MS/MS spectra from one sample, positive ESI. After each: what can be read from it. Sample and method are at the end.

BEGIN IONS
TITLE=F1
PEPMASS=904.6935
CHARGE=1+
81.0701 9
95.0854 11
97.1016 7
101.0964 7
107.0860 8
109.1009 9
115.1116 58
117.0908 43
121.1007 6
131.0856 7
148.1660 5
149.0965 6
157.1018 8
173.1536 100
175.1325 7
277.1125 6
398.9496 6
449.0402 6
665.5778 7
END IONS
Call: Ion formula probably C46H98NO15+. (p = 0.54). tR 11.7 min.
Chance of each structure for C46H94O15 [M+NH4]+: CCCCOCC(C)OCC(C)OCC(C)OCC(C)OCC(C)OCC(C)OCC(C)OCC(C)OCC(C)OCC(C)OCC(C)OCC(C)OCC(C)OCC(C)O: 0.18 | CCCCOC(C)COC(C)COC(C)COC(C)COC(C)COC(C)COC(C)COC(C)COC(C)COC(C)COC(C)COC(C)COC(C)COC(C)CO: 0.13 | none of these: 0.69
Peak assignments: 175.1325: C9H19O3+ | 173.1536: C10H21O2+ | 157.1018: C12H13+ | 149.0965: C10H13O+ | 131.0856: C10H11+ | 117.0908: C6H13O2+ | 115.1116: C7H15O+ | 109.1009: C8H13+ | 107.0860: C8H11+ | 101.0964: C6H13O+ | 97.1016: C7H13+ | 95.0854: C7H11+ | 81.0701: C6H9+

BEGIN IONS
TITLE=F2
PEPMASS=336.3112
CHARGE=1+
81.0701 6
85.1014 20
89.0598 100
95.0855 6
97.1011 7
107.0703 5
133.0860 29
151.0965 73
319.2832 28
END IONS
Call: [M+NH4]+ of C18H38O4; probably Triethylene Glycol Monododecyl Ether, CCCCCCCCCCCCOCCOCCOCCO or a near isomer. Class: Organooxygen compounds. (p = 0.72). tR 11.7 min.
Chance of each structure for C18H38O4 [M+NH4]+: Triethylene Glycol Monododecyl Ether, CCCCCCCCCCCCOCCOCCOCCO: 0.72 | 2-[2-[2-(10-methylundecoxy)ethoxy]ethoxy]ethanol, CC(C)CCCCCCCCCOCCOCCOCCO: 0.06 | 2-[2-[2-(3-methylundecoxy)ethoxy]ethoxy]ethanol, CCCCCCCCC(C)CCOCCOCCOCCO: 0.05 | 2-[2-[2-(9-methylundecoxy)ethoxy]ethoxy]ethanol, CCC(C)CCCCCCCCOCCOCCOCCO: 0.04 | 2-[2-[2-(5-methylundecoxy)ethoxy]ethoxy]ethanol, CCCCCCC(C)CCCCOCCOCCOCCO: 0.03 | none of these: 0.10
Peak assignments: 151.0965: C6H15O4+ | 107.0703: C4H11O3+ | 97.1011: C7H13+ | 95.0855: C7H11+ | 85.1014: C6H13+ | 81.0701: C6H9+

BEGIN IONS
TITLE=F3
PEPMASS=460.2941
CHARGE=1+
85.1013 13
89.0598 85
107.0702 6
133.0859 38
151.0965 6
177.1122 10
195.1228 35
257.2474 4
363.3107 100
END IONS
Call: [M+NH4]+ of C20H42O8S; probably CCCCCCCCCCCCOCCOCCOCCOCCOS(=O)(=O)O or a near isomer. Class: Organic sulfuric acids and derivatives. (p = 0.75). tR 11.7 min.
Chance of each structure for C20H42O8S [M+NH4]+: CCCCCCCCCCCCOCCOCCOCCOCCOS(=O)(=O)O: 0.75 | none of these: 0.25
Peak assignments: 363.3107: C20H43O5+ (H3NO3S lost) | 257.2474: C16H33O2+ | 195.1228: C8H19O5+ | 177.1122: C8H17O4+ | 151.0965: C6H15O4+ | 133.0859: C6H13O3+ | 107.0702: C4H11O3+ | 89.0598: C4H9O2+ | 85.1013: C6H13+

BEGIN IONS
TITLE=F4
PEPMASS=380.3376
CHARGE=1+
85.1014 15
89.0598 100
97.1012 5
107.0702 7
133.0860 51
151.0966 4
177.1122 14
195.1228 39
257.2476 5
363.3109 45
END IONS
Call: [M+NH4]+ of C20H42O5; probably 3,6,9,12-Tetraoxatetracosan-1-ol, CCCCCCCCCCCCOCCOCCOCCOCCO or a near isomer. (p = 0.83). tR 11.8 min.
Chance of each structure for C20H42O5 [M+NH4]+: 3,6,9,12-Tetraoxatetracosan-1-ol, CCCCCCCCCCCCOCCOCCOCCOCCO: 0.83 | 2-[2-[2-[2-(3-methylundecoxy)ethoxy]ethoxy]ethoxy]ethanol, CCCCCCCCC(C)CCOCCOCCOCCOCCO: 0.06 | none of these: 0.11
Peak assignments: 363.3109: C20H43O5+ (NH3 lost) | 195.1228: C8H19O5+ | 151.0966: C6H15O4+ | 107.0702: C4H11O3+ | 97.1012: C7H13+ | 85.1014: C6H13+

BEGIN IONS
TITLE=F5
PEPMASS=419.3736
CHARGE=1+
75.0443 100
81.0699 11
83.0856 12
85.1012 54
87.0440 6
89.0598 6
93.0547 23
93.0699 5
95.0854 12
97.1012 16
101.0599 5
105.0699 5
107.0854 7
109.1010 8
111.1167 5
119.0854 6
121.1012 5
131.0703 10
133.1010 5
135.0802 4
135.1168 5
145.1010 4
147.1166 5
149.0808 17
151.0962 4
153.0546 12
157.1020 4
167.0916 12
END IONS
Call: [M+H]+ of C24H50O5; a weak lead is 3-(2-hydroxy-3-octadecoxypropoxy)propane-1,2-diol, CCCCCCCCCCCCCCCCCCOCC(O)COCC(O)CO or something close to it. Class: Glycerolipids. (p = 0.51). tR 11.9 min.
Chance of each structure for C24H50O5 [M+H]+: 3-(2-hydroxy-3-octadecoxypropoxy)propane-1,2-diol, CCCCCCCCCCCCCCCCCCOCC(O)COCC(O)CO: 0.28 | CC(C)CCCCCCCCCCCCCCCOCC(O)COCC(O)CO: 0.14 | none of these: 0.58
Peak assignments: 167.0916: C6H15O5+ | 151.0962: C6H15O4+ | 149.0808: C6H13O4+ | 147.1166: C11H15+ | 145.1010: C11H13+ | 135.1168: C10H15+ | 135.0802: C9H11O+ | 133.1010: C10H13+ | 131.0703: C6H11O3+ | 119.0854: C9H11+ | 111.1167: C8H15+ | 109.1010: C8H13+ | 107.0854: C8H11+ | 105.0699: C8H9+ | 101.0599: C5H9O2+ | 97.1012: C7H13+ | 95.0854: C7H11+ | 93.0699: C7H9+ | 93.0547: C3H9O3+ | 87.0440: C4H7O2+ | 85.1012: C6H13+ | 83.0856: C6H11+ | 81.0699: C6H9+ | 75.0443: C3H7O2+

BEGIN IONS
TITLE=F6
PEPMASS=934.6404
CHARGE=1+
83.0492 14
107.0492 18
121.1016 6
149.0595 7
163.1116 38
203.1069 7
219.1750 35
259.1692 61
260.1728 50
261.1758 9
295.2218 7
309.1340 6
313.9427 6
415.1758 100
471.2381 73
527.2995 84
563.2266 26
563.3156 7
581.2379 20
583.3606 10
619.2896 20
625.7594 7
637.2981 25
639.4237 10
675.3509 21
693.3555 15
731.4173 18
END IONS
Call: [M+NH4]+ of C56H84O10, probably CC(C)(C)c1cc(CCC(=O)OCC(CO)(COC(=O)CCc2cc(C(C)(C)C)c(O)c(C(C)(C)C)c2)COC(=O)CCc2cc(C(C)(C)C)c(O)c(C(C)(C)C)c2)cc(C(C)(C)C)c1O. (p = 0.72). tR 11.9 min.
Chance of each structure for C56H84O10 [M+NH4]+: CC(C)(C)c1cc(CCC(=O)OCC(CO)(COC(=O)CCc2cc(C(C)(C)C)c(O)c(C(C)(C)C)c2)COC(=O)CCc2cc(C(C)(C)C)c(O)c(C(C)(C)C)c2)cc(C(C)(C)C)c1O: 0.72 | none of these: 0.28
Peak assignments: 639.4237: C39H59O7+ | 581.2379: C32H37O10+ | 527.2995: C31H43O7+ | 471.2381: C27H35O7+ | 415.1758: C23H27O7+ | 309.1340: C16H21O6+ | 259.1692: C17H23O2+ | 219.1750: C15H23O+ from *Cc1cc(C(C)(C)C)c(O)c(C(C)(C)C)c1 | 203.1069: C13H15O2+ | 163.1116: C11H15O+ | 149.0595: C9H9O2+ | 107.0492: C7H7O+ hydroxybenzyl | 83.0492: C5H7O+

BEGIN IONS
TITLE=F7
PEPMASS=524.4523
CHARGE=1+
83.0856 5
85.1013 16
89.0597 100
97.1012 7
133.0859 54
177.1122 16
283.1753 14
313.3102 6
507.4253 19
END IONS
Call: [M+NH4]+ of C28H58O7; a weak lead is CCCCCCCCCCCCCCCCOCCOCCOCCOCCOCCOCCO or something close to it. (p = 0.56). tR 11.9 min.
Chance of each structure for C28H58O7 [M+NH4]+: CCCCCCCCCCCCCCCCOCCOCCOCCOCCOCCOCCO: 0.56 | none of these: 0.44
Peak assignments: 507.4253: C28H59O7+ (NH3 lost) | 283.1753: C12H27O7+ | 97.1012: C7H13+ | 85.1013: C6H13+ | 83.0856: C6H11+

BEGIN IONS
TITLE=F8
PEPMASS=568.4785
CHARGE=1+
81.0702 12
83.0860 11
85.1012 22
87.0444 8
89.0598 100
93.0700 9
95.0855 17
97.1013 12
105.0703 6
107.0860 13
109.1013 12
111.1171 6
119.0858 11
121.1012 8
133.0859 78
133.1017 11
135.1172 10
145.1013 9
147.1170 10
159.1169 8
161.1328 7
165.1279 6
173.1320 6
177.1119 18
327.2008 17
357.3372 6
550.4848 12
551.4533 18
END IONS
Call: [M+NH4]+ of C30H62O8; a weak lead is CCCCCCCCCCCCCCCCOCCOCCOCCOCCOCCOCCOCCO or something close to it. Class: Organooxygen compounds. (p = 0.52). tR 11.9 min.
Chance of each structure for C30H62O8 [M+NH4]+: CCCCCCCCCCCCCCCCOCCOCCOCCOCCOCCOCCOCCO: 0.43 | none of these: 0.57
Peak assignments: 551.4533: C30H63O8+ (NH3 lost) | 327.2008: C14H31O8+ | 173.1320: C13H17+ | 165.1279: C11H17O+ | 161.1328: C12H17+ | 159.1169: C12H15+ | 147.1170: C11H15+ | 145.1013: C11H13+ | 135.1172: C10H15+ | 133.1017: C10H13+ | 119.0858: C9H11+ | 111.1171: C8H15+ | 109.1013: C8H13+ | 107.0860: C8H11+ | 105.0703: C8H9+ | 97.1013: C7H13+ | 95.0855: C7H11+ | 93.0700: C7H9+ | 87.0444: C4H7O2+ | 85.1012: C6H13+ | 83.0860: C6H11+ | 81.0702: C6H9+

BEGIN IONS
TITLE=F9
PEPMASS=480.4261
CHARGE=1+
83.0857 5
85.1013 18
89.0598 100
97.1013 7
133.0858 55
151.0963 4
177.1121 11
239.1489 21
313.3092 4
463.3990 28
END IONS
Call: [M+NH4]+ of C26H54O6; a weak lead is 2-[2-[2-[2-(2-hexadecoxyethoxy)ethoxy]ethoxy]ethoxy]ethanol, CCCCCCCCCCCCCCCCOCCOCCOCCOCCOCCO or something close to it. Class: Organooxygen compounds. (p = 0.69). tR 11.9 min.
Chance of each structure for C26H54O6 [M+NH4]+: 2-[2-[2-[2-(2-hexadecoxyethoxy)ethoxy]ethoxy]ethoxy]ethanol, CCCCCCCCCCCCCCCCOCCOCCOCCOCCOCCO: 0.69 | none of these: 0.31
Peak assignments: 463.3990: C26H55O6+ (NH3 lost) | 239.1489: C10H23O6+ | 151.0963: C6H15O4+ | 97.1013: C7H13+ | 85.1013: C6H13+ | 83.0857: C6H11+

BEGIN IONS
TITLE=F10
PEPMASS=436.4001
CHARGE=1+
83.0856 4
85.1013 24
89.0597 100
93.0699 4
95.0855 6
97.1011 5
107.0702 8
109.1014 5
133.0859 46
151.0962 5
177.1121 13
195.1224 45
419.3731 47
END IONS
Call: [M+NH4]+ of C24H50O5; probably 2-[2-[2-(2-hexadecoxyethoxy)ethoxy]ethoxy]ethanol, CCCCCCCCCCCCCCCCOCCOCCOCCOCCO or a near isomer. Class: Organooxygen compounds. (p = 0.72). tR 11.9 min.
Chance of each structure for C24H50O5 [M+NH4]+: 2-[2-[2-(2-hexadecoxyethoxy)ethoxy]ethoxy]ethanol, CCCCCCCCCCCCCCCCOCCOCCOCCOCCO: 0.72 | none of these: 0.28
Peak assignments: 419.3731: C24H51O5+ (NH3 lost) | 195.1224: C8H19O5+ | 151.0962: C6H15O4+ | 109.1014: C8H13+ | 107.0702: C4H11O3+ | 97.1011: C7H13+ | 95.0855: C7H11+ | 93.0699: C7H9+ | 85.1013: C6H13+ | 83.0856: C6H11+

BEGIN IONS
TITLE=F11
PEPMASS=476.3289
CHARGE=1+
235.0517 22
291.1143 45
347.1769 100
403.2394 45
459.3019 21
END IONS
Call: Tentatively bis(2,4-ditert-butylphenyl) hydrogen phosphite, CC(C)(C)c1ccc(OP(O)Oc2ccc(C(C)(C)C)cc2C(C)(C)C)c(C(C)(C)C)c1 (C28H43O3P, [M+NH4]+). Class: Benzene and substituted derivatives. (p = 0.57). tR 12.0 min.
Chance of each structure for C28H43O3P [M+NH4]+: bis(2,4-ditert-butylphenyl) hydrogen phosphite, CC(C)(C)c1ccc(OP(O)Oc2ccc(C(C)(C)C)cc2C(C)(C)C)c(C(C)(C)C)c1: 0.57 | none of these: 0.43
Peak assignments: 459.3019: C28H44O3P+ (NH3 lost) | 403.2394: C24H36O3P+ (C4H11N lost) | 347.1769: C20H28O3P+ | 291.1143: C16H20O3P+ | 235.0517: C12H12O3P+

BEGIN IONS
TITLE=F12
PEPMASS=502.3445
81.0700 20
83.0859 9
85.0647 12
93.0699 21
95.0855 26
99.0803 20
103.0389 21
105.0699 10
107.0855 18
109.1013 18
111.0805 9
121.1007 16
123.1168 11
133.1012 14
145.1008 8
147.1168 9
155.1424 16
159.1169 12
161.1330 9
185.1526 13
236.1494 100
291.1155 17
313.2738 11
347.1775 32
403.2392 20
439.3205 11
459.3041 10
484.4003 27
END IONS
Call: Low-mass fragments fit 161.1330 C12H17+, 159.1169 C12H15+, 147.1168 C11H15+, 145.1008 C11H13+, 133.1012 C10H13+, 123.1168 C9H15+, 111.0805 C7H11O+, 109.1013 C8H13+, 107.0855 C8H11+, 105.0699 C8H9+, 103.0389 C4H7O3+, 99.0803 C6H11O+, 95.0855 C7H11+, 93.0699 C7H9+, 85.0647 C5H9O+, 83.0859 C6H11+, 81.0700 C6H9+. tR 12.0 min.

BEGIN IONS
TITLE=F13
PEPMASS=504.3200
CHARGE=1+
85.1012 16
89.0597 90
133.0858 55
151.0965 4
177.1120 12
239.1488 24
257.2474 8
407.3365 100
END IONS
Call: [M+NH4]+ of C22H46O9S; probably C12-alkyl-5-ethoxy-sulfate, CCCCCCCCCCCCOCCOCCOCCOCCOCCOS(=O)(=O)O or a near isomer. Class: Organic sulfuric acids and derivatives. (p = 0.74). tR 12.0 min.
Chance of each structure for C22H46O9S [M+NH4]+: C12-alkyl-5-ethoxy-sulfate, CCCCCCCCCCCCOCCOCCOCCOCCOCCOS(=O)(=O)O: 0.74 | none of these: 0.26
Peak assignments: 407.3365: C22H47O6+ (H3NO3S lost) | 257.2474: C16H33O2+ | 239.1488: C10H23O6+ | 177.1120: C8H17O4+ | 151.0965: C6H15O4+ | 133.0858: C6H13O3+ | 89.0597: C4H9O2+ | 85.1012: C6H13+

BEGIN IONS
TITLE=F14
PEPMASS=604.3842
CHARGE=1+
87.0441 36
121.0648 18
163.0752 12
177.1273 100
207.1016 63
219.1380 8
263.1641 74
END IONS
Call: [M+NH4]+ of C34H50O8, probably Cc1cc(CCC(=O)OCCOCCOCCOC(=O)CCc2cc(C)c(O)c(C(C)(C)C)c2)cc(C(C)(C)C)c1O. Class: Benzene and substituted derivatives. (p = 0.84). tR 12.0 min.
Chance of each structure for C34H50O8 [M+NH4]+: Cc1cc(CCC(=O)OCCOCCOCCOC(=O)CCc2cc(C)c(O)c(C(C)(C)C)c2)cc(C(C)(C)C)c1O: 0.84 | none of these: 0.16
Peak assignments: 263.1641: C16H23O3+ from *CCOC(=O)CCc1cc(C)c(O)c(C(C)(C)C)c1 | 219.1380: C14H19O2+ from *C(=O)CCc1cc(C)c(O)c(C(C)(C)C)c1 | 207.1016: C12H15O3+ | 177.1273: C12H17O+ from *Cc1cc(C)c(O)c(C(C)(C)C)c1 | 163.0752: C10H11O2+ | 121.0648: C8H9O+ | 87.0441: C4H7O2+

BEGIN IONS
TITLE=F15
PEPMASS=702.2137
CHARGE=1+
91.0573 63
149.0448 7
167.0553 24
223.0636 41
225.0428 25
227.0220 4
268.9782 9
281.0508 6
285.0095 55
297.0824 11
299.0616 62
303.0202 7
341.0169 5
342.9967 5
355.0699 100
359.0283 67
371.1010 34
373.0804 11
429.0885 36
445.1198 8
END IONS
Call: Likely siloxane background ion. (p = 0.95). tR 12.0 min.

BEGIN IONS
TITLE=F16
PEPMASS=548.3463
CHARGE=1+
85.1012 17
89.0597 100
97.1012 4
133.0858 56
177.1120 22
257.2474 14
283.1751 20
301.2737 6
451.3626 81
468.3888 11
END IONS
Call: [M+NH4]+ of C24H50O10S; a weak lead is CCCCCCCCCCCCOCCOCCOCCOCCOCCOCCOS(=O)(=O)O or something close to it. Class: Organic sulfuric acids and derivatives. (p = 0.70). tR 12.0 min.
Chance of each structure for C24H50O10S [M+NH4]+: CCCCCCCCCCCCOCCOCCOCCOCCOCCOCCOS(=O)(=O)O: 0.70 | none of these: 0.30
Peak assignments: 451.3626: C24H51O7+ (H3NO3S lost) | 301.2737: C18H37O3+ | 283.1751: C12H27O7+ | 257.2474: C16H33O2+ | 177.1120: C8H17O4+ | 133.0858: C6H13O3+ | 97.1012: C7H13+ | 89.0597: C4H9O2+ | 85.1012: C6H13+

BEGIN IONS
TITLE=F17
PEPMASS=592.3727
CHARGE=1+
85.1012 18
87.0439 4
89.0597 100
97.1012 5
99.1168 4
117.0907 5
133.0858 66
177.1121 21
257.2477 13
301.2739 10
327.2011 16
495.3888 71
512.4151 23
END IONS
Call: [M+NH4]+ of C26H54O11S; a weak lead is CCCCCCCCCCCCOCCOCCOCCOCCOCCOCCOCCOS(=O)(=O)O or something close to it. Class: Organic sulfuric acids and derivatives. (p = 0.57). tR 12.0 min.
Chance of each structure for C26H54O11S [M+NH4]+: CCCCCCCCCCCCOCCOCCOCCOCCOCCOCCOCCOS(=O)(=O)O: 0.57 | none of these: 0.43
Peak assignments: 495.3888: C26H55O8+ (H3NO3S lost) | 327.2011: C14H31O8+ | 301.2739: C18H37O3+ | 257.2477: C16H33O2+ | 177.1121: C8H17O4+ | 133.0858: C6H13O3+ | 117.0907: C6H13O2+ | 99.1168: C7H15+ | 97.1012: C7H13+ | 89.0597: C4H9O2+ | 87.0439: C4H7O2+ | 85.1012: C6H13+

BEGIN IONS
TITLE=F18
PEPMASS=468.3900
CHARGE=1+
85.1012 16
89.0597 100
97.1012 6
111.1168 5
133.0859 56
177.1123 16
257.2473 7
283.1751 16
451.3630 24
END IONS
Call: C24H54NO7+; most likely C24H50O7 as [M+NH4]+. No structure assigned. Class: Organooxygen compounds. (p = 0.81). tR 12.0 min.
Chance of each structure for C24H50O7 [M+NH4]+: Hexaethylene glycol monododecyl ether, CCCCCCCCCCCCOCCOCCOCCOCCOCCOCCO: 0.20 | CCCCCCCCCCC(C)OCCOCCOCCOCCOCCOCCO (in silico): 0.05 | none of these: 0.75
Peak assignments: 451.3630: C24H51O7+ (NH3 lost) | 283.1751: C12H27O7+ | 257.2473: C16H33O2+ | 111.1168: C8H15+ | 97.1012: C7H13+ | 85.1012: C6H13+

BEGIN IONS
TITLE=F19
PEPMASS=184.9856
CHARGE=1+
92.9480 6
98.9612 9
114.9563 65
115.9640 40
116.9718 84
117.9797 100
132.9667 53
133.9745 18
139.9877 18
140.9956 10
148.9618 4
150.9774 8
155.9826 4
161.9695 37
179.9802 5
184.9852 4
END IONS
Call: Likely inorganic or metal-containing ion. (p = 0.80). tR 12.0 min.

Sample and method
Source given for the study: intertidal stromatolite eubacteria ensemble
Mass spectrometer: Q Exactive
Preparation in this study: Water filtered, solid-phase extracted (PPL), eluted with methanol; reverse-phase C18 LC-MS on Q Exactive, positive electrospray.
Study design: Dissolved organic matter in water from an intertidal stromatolite barrage pool was profiled at ten flagged sites over two days. The data pair with extracts of stromatolite substrate cores from the same site. Site S9 is marine water.
Sample metadata: setting: stromatolite barrage pool; material: pool water (dissolved organic matter); method: C18 reverse phase, positive ESI, Q Exactive; site: S10
Title: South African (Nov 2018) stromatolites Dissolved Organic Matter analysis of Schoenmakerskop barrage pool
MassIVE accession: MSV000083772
